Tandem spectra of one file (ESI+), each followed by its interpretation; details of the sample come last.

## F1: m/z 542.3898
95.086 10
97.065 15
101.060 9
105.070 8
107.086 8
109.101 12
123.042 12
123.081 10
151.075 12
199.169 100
Tentatively CCCCCCCCCC(=O)OCCOCCOCCOCCOCCOCCOCCOCCO (C26H52O10, [M+NH4]+). Likely class: Fatty Acyls. (p = 0.69). Retention time: 10.1 min.
Annotated peaks: 199.169: C12H23O2+ | 151.075: C9H11O2+ | 109.101: C8H13+ | 107.086: C8H11+ | 105.070: C8H9+ | 101.060: C5H9O2+ | 97.065: C6H9O+ | 95.086: C7H11+
Chance of each structure for C26H52O10 [M+NH4]+: CCCCCCCCCC(=O)OCCOCCOCCOCCOCCOCCOCCOCCO (0.69) | other (0.31)

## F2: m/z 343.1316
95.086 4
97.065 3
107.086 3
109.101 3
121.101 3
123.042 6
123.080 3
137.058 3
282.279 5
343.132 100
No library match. Formula: undetermined. By mass alone: 121.101 C9H13+, 109.101 C8H13+, 107.086 C8H11+, 97.065 C6H9O+, 95.086 C7H11+. Retention time: 10.1 min.

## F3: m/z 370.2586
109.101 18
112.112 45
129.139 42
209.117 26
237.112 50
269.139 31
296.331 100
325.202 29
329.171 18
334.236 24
Tentative composition C20H36NO5+. Retention time: 10.1 min.

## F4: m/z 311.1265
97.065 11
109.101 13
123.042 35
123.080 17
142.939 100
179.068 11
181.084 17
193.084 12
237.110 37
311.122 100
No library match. Formula: undetermined. By mass alone: 109.101 C8H13+, 97.065 C6H9O+. Retention time: 9.9 min.

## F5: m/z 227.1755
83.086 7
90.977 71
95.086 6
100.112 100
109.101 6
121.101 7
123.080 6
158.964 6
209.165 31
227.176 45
Tentatively 1,8-diazacyclotetradecane-2,7-dione, O=C1CCCCC(=O)NCCCCCCN1 (C12H22N2O2, [M+H]+). A better scan would help confirm this. (p = 0.59). Retention time: 9.9 min.
Annotated peaks: 227.176: C12H23N2O2+ (precursor) | 209.165: C12H21N2O+ (H2O lost) | 121.101: C9H13+ | 109.101: C8H13+ | 100.112: C6H14N+ | 95.086: C7H11+ | 83.086: C6H11+
Chance of each structure for C12H22N2O2 [M+H]+: 1,8-diazacyclotetradecane-2,7-dione, O=C1CCCCC(=O)NCCCCCCN1 (0.59) | other (0.41)

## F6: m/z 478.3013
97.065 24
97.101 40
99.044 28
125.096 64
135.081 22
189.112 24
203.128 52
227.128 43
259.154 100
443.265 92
Tentative composition C23H44NO9+. Retention time: 10.1 min.
Annotated peaks: 443.265: C23H39O8+ (H2O + NH3 lost) | 259.154: C13H23O5+ | 227.128: C12H19O4+ | 203.128: C10H19O4+ | 189.112: C9H17O4+ | 135.081: C9H11O+ | 125.096: C8H13O+ | 99.044: C5H7O2+ | 97.101: C7H13+ | 97.065: C6H9O+

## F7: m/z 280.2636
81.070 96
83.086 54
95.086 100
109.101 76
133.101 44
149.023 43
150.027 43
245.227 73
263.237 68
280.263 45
Probably FA 18:2 amide, C18H33NO, as [M+H]+. (p = 0.78). Retention time: 10.1 min.
Annotated peaks: 280.263: C18H34NO+ (precursor) | 263.237: C18H31O+ (NH3 lost) | 245.227: C18H29+ (H2O + NH3 lost) | 133.101: C10H13+ | 109.101: C8H13+ | 95.086: C7H11+ | 83.086: C6H11+ | 81.070: C6H9+

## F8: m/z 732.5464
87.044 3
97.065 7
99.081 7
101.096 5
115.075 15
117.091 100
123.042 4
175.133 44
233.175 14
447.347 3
Likely PPG (12), CC(O)COC(C)COC(C)COC(C)COC(C)COC(C)COC(C)COC(C)COC(C)COC(C)COC(C)COC(C)CO (C36H74O13, [M+NH4]+). Likely class: Organooxygen compounds. (p = 0.89). Retention time: 9.9 min.
Annotated peaks: 233.175: C12H25O4+ | 175.133: C9H19O3+ | 117.091: C6H13O2+ | 115.075: C6H11O2+ | 101.096: C6H13O+ | 99.081: C6H11O+ | 97.065: C6H9O+
Chance of each structure for C36H74O13 [M+NH4]+: PPG (12), CC(O)COC(C)COC(C)COC(C)COC(C)COC(C)COC(C)COC(C)COC(C)COC(C)COC(C)COC(C)CO (0.89) | other (0.11)

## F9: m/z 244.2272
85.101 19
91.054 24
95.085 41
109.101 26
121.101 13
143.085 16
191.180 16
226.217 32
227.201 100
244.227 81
Tentatively N-lauroylethanolamine, CCCCCCCCCCCC(=O)NCCO or a related isomer (C14H29NO2, [M+H]+). Likely class: Organonitrogen compounds. (p = 0.69). Retention time: 9.8 min.
Annotated peaks: 244.227: C14H30NO2+ (precursor) | 227.201: C14H27O2+ (NH3 lost) | 226.217: C14H28NO+ (H2O lost) | 191.180: C14H23+ (2 H2O + NH3 lost) | 121.101: C9H13+ | 109.101: C8H13+ | 95.085: C7H11+ | 91.054: C7H7+ | 85.101: C6H13+

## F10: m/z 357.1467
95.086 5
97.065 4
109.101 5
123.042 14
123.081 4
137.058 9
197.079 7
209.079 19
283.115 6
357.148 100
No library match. Formula: undetermined. By mass alone: 109.101 C8H13+, 97.065 C6H9O+, 95.086 C7H11+. Retention time: 10.2 min.

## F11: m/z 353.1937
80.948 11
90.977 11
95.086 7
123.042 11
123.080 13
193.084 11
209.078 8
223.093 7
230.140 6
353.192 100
Tentative composition C17H30NaO6+. (p = 0.64). Retention time: 9.8 min.
Annotated peaks: 353.192: C17H30NaO6+ (precursor) | 223.093: C10H16NaO4+ | 209.078: C9H14NaO4+ | 193.084: C9H14NaO3+ | 123.042: C5H8NaO2+ | 95.086: C7H11+

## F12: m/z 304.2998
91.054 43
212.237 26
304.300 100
[M]+ of C21H38N: Benzododecinium, CCCCCCCCCCCC[N+](C)(C)Cc1ccccc1, or an isomer much like it. Likely class: Benzene and substituted derivatives. (p = 0.97). Retention time: 10.1 min.
Annotated peaks: 304.300: C21H38N+ (precursor) | 212.237: C14H30N+ (C7H8 lost) | 91.054: C7H7+
Chance of each structure for C21H38N [M]+: Benzododecinium, CCCCCCCCCCCC[N+](C)(C)Cc1ccccc1 (0.97) | other (0.03)

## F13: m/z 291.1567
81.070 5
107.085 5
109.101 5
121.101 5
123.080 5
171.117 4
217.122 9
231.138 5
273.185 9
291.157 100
Likely formula C15H24O4 ([M+Na]+, ion C15H24NaO4+). (p = 0.88). Retention time: 9.8 min.
Annotated peaks: 291.157: C15H24NaO4+ (precursor) | 231.138: C15H19O2+ (H5NaO2 lost) | 217.122: C14H17O2+ (CH7NaO2 lost) | 171.117: C13H15+ | 121.101: C9H13+ | 109.101: C8H13+ | 107.085: C8H11+ | 81.070: C6H9+

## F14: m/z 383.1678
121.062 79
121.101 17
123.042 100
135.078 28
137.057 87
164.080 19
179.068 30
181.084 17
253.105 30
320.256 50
Likely formula C17H28O8 ([M+Na]+, ion C17H28NaO8+). (p = 0.76). Retention time: 10.0 min.
Annotated peaks: 253.105: C11H18NaO5+ | 181.084: C8H14NaO3+ | 179.068: C8H12NaO3+ | 137.057: C6H10NaO2+ | 135.078: C7H12NaO+ | 123.042: C5H8NaO2+ | 121.101: C9H13+ | 121.062: C6H10NaO+

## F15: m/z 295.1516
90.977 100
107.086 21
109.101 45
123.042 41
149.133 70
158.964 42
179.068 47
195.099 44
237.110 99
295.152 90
Tentative composition C14H24NaO5+. (p = 0.54). Retention time: 10.1 min.
Annotated peaks: 295.152: C14H24NaO5+ (precursor) | 237.110: C11H18NaO4+ (C3H6O lost) | 195.099: C9H16NaO3+ | 179.068: C8H12NaO3+ | 149.133: C11H17+ | 123.042: C5H8NaO2+ | 109.101: C8H13+ | 107.086: C8H11+

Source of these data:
Source given for the study: environmental samples
Acquired on: Q Exactive
Study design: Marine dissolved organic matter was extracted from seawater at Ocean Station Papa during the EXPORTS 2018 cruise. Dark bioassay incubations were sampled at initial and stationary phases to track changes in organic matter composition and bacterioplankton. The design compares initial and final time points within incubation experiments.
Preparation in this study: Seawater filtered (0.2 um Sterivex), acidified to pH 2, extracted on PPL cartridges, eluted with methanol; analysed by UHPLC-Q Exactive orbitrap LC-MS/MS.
Setting: dark incubation experiment
Material: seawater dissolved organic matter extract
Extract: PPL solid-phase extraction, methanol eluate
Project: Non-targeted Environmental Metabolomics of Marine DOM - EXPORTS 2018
